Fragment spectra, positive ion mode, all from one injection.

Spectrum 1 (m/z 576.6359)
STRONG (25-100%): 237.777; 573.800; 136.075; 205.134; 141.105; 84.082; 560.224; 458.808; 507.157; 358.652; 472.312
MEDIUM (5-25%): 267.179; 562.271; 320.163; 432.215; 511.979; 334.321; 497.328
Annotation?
No formula scored well. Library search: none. The spectrum may be mixed. tR 6.2 min. CE 15.

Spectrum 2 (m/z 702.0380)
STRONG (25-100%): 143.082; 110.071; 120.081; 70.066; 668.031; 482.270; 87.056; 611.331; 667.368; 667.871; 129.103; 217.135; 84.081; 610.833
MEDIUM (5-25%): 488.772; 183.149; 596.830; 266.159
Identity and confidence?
No formula scored well. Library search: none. The spectrum may be mixed. tR 6.3 min. CE 15.

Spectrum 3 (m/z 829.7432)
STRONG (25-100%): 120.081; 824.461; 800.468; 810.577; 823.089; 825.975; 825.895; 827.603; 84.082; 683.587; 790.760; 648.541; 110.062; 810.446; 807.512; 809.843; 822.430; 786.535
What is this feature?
No formula scored well. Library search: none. The spectrum may be mixed. tR 6.1 min. CE 15.

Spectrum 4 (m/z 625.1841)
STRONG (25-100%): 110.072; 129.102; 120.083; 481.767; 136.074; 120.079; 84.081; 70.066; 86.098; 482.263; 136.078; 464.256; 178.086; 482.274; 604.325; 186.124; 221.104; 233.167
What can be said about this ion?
No formula scored well. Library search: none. The spectrum may be mixed. tR 6.3 min. CE 15.

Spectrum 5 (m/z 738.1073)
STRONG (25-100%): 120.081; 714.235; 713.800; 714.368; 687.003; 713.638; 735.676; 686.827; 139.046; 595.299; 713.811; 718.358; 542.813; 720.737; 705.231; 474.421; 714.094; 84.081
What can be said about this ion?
No formula scored well. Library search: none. The spectrum may be mixed. tR 6.1 min. CE 15.

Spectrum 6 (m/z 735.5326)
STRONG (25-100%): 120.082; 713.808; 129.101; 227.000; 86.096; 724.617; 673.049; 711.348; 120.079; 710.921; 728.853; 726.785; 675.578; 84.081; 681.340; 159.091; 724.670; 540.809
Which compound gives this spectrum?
No formula scored well. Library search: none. The spectrum may be mixed. tR 6.0 min. CE 15.

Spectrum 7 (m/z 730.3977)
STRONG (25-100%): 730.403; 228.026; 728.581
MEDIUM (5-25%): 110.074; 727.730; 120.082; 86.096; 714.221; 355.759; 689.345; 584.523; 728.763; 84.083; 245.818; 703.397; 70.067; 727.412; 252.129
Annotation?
No formula scored well. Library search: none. The spectrum may be mixed. tR 6.1 min. CE 15.

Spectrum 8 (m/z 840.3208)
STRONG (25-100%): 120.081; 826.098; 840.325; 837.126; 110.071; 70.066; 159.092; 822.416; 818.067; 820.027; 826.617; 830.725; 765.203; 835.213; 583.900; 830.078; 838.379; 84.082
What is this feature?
No formula scored well. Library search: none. The spectrum may be mixed. tR 6.0 min. CE 15.

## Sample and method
MS platform: Waters SYNAPT G2-S
